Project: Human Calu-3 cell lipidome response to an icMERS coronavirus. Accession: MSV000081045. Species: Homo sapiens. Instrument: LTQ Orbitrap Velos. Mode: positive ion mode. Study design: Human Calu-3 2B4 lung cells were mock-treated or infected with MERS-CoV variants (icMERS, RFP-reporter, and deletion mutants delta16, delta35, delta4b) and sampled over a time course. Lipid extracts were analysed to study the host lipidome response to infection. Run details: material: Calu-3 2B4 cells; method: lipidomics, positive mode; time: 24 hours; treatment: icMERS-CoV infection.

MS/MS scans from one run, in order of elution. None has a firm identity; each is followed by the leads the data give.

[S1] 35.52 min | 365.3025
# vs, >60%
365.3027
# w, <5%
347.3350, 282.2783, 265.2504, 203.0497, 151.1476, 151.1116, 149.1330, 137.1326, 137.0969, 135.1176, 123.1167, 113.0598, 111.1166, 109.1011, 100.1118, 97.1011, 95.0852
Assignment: Fragments with one fitting formula: 151.1476 C11H19+, 149.1330 C11H17+, 137.1326 C10H17+, 135.1176 C10H15+, 123.1167 C9H15+, 113.0598 C6H9O2+, 111.1166 C8H15+, 109.1011 C8H13+, 100.1118 C6H14N+, 97.1011 C7H13+, 95.0852 C7H11+.

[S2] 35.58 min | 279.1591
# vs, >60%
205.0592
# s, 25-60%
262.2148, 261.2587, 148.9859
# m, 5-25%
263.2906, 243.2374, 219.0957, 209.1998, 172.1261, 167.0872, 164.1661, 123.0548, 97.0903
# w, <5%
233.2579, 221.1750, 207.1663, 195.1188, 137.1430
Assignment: Ion formula C16H23O4+; adduct and structure open. A better scan would help confirm this. Much of the strong signal is not assigned to this ion.

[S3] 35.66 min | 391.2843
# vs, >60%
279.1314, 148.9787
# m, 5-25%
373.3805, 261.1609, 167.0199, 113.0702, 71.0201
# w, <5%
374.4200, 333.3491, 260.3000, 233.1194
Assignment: Tentative composition C24H39O4+. A better scan would help confirm this. Much of the strong signal is not assigned to this ion.

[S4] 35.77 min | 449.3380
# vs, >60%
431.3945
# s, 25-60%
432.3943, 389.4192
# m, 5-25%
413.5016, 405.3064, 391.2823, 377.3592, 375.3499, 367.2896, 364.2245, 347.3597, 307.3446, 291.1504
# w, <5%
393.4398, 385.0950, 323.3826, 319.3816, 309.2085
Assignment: Tentative composition C26H45N2O4+. A better scan would help confirm this. Much of the strong signal is not assigned to this ion.

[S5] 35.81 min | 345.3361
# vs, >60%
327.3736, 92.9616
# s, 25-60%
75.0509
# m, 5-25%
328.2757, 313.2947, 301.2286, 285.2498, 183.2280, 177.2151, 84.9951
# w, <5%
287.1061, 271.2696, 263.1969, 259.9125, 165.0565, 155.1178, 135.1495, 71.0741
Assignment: Tentative composition C21H45O3+. Much of the strong signal is not assigned to this ion.

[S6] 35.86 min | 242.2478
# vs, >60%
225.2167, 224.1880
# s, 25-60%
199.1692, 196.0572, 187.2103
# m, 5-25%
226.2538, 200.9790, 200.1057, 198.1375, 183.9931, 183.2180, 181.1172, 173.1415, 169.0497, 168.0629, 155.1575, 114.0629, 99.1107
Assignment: Tentative composition C15H32NO+.

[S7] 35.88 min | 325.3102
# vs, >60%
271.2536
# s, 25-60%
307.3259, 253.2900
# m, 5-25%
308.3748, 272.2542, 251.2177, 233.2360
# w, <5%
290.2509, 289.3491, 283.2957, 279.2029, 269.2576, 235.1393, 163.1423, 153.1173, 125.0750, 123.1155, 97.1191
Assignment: Ion formula C21H41O2+; adduct and structure open. A better scan would help confirm this.

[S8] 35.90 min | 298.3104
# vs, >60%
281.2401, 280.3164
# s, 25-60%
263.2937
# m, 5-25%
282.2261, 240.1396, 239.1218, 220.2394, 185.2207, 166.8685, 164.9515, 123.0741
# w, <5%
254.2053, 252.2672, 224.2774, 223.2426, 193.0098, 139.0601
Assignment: Tentative composition C19H40NO+.

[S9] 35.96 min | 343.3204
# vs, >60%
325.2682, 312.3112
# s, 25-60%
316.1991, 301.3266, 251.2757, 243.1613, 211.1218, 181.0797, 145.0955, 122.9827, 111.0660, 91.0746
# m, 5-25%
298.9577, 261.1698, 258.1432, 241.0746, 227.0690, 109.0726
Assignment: Tentative composition C21H43O3+.

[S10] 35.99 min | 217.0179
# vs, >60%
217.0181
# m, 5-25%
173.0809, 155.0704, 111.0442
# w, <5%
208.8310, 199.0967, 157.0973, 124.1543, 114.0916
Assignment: Fragments with one fitting formula: 111.0442 C6H7O2+.

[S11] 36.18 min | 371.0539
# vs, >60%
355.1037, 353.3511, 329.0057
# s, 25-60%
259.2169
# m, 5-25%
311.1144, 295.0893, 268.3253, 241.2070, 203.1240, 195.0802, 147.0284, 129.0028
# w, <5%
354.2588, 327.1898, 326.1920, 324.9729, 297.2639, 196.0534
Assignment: Reads as metal adduct ion. A better scan would help confirm this. (p = 0.76)

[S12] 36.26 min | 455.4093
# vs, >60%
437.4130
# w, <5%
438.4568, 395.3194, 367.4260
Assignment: Tentative composition C28H55O4+. This ion alone may not settle the call. Much of the strong signal is not assigned to this ion.

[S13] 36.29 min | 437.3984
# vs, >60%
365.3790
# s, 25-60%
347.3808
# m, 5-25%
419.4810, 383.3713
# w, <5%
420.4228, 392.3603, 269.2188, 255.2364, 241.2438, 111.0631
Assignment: Tentative composition C28H53O3+. (p = 0.55).
Annotated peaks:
365.3790 C25H49O+ (C3H4O2 lost)

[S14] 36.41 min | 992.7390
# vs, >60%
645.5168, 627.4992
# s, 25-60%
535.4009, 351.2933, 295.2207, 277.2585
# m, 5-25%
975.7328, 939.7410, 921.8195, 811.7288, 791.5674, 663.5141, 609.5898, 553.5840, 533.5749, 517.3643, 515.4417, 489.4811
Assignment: Tentative composition C57H102NO12+. (p = 0.64).
Annotated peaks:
351.2933 C25H37N+•
627.4992 C40H67O5+
791.5674 C46H79O10+
939.7410 C54H101NO11+•
975.7328 C57H101NO11+•

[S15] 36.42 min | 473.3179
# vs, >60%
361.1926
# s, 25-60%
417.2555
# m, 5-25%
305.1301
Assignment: C29H46O3P+; most likely C29H45O3P as [M+H]+. No structure assigned. Class: Benzene and substituted derivatives. (p = 0.70).
Candidates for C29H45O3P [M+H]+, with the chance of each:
CC(C)(C)c1ccc(OP(C)(=O)Oc2ccc(C(C)(C)C)cc2C(C)(C)C)c(C(C)(C)C)c1 0.30
bis(2,4-ditert-butylphenyl) methyl phosphite, COP(Oc1ccc(C(C)(C)C)cc1C(C)(C)C)Oc1ccc(C(C)(C)C)cc1C(C)(C)C 0.11
Cc1cc(C(C)(C)C)c(OP(O)Oc2ccc(C(C)(C)C)cc2C(C)(C)C)c(C(C)(C)C)c1 0.04
Cc1cc(C(C)(C)C)cc(C(C)(C)C)c1OP(O)Oc1ccc(C(C)(C)C)cc1C(C)(C)C 0.03
not listed 0.52
Annotated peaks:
305.1301 C17H22O3P+ (C12H24 lost)
361.1926 C21H30O3P+ (C8H16 lost)
417.2555 C25H38O3P+ (C4H8 lost)

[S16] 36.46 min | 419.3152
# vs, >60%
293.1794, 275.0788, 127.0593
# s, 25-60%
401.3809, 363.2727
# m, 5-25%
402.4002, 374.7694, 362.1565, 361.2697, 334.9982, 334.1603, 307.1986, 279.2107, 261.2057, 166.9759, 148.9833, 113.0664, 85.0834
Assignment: Ion formula C26H43O4+; adduct and structure open. A better scan would help confirm this. Much of the strong signal is not assigned to this ion.

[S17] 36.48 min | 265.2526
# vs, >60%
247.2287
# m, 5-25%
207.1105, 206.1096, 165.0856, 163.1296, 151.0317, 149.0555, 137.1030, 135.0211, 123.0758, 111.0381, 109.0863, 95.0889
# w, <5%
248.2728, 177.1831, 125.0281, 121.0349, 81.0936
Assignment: Tentative composition C18H33O+. This ion alone may not settle the call. Much of the strong signal is not assigned to this ion.

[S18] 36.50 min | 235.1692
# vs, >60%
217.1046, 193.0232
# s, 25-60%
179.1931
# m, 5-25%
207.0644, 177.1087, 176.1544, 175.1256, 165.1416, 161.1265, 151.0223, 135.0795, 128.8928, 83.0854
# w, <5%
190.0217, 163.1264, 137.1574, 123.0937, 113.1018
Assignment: Tentative composition C15H23O2+. A better scan would help confirm this. Much of the strong signal is not assigned to this ion.

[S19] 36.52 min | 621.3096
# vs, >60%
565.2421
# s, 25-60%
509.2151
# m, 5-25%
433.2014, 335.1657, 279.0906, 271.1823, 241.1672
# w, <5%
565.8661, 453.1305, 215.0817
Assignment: Ion formula C33H51O7P2+; adduct and structure open. A better scan would help confirm this. Much of the strong signal is not assigned to this ion.

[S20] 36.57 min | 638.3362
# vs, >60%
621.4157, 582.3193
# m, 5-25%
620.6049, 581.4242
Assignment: Tentative composition C33H54NO7P2+. This ion alone may not settle the call. Much of the strong signal is not assigned to this ion.

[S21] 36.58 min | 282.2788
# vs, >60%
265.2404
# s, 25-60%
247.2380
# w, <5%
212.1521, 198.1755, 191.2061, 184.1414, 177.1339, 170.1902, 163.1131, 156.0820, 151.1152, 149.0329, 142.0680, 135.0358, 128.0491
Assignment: Tentative composition C18H36NO+.

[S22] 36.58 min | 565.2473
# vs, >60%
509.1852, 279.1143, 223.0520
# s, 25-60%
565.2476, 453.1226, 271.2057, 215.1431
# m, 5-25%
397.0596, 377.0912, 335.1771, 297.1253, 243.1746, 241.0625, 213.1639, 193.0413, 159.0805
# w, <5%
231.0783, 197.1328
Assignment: Tentative composition C29H43O7P2+. (p = 0.58).
Annotated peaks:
159.0805 C11H11O+
213.1639 C16H21+
215.1431 C15H19O+
223.0520 C11H12O3P+
241.0625 C11H14O4P+
243.1746 C17H23O+
271.2057 C19H27O+
279.1143 C15H20O3P+
297.1253 C15H22O4P+
335.1771 C19H28O3P+
377.0912 C15H23O7P2+ (C14H20 lost)
397.0596 C17H19O7P2+ (C12H24 lost)
453.1226 C21H27O7P2+ (C8H16 lost)
509.1852 C25H35O7P2+ (C4H8 lost)
565.2476 C29H43O7P2+ precursor

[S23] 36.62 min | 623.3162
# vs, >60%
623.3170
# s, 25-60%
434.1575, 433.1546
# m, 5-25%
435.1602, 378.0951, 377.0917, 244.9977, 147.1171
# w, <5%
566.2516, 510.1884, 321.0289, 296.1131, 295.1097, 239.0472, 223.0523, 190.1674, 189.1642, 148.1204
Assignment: Tentative composition C33H51O7P2+. The selected precursor is its M+2 isotope peak.

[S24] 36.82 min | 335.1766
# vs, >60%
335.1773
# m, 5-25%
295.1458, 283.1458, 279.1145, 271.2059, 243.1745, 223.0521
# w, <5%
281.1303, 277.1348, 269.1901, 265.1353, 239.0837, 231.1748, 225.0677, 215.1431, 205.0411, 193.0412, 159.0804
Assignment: Tentative formulas, best first: C20H28ClO2+ (100% of fragment height). Precursor loses C4H8 to 279.1145.

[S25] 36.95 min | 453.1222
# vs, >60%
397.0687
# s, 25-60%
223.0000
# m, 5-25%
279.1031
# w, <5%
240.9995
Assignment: Unknown.
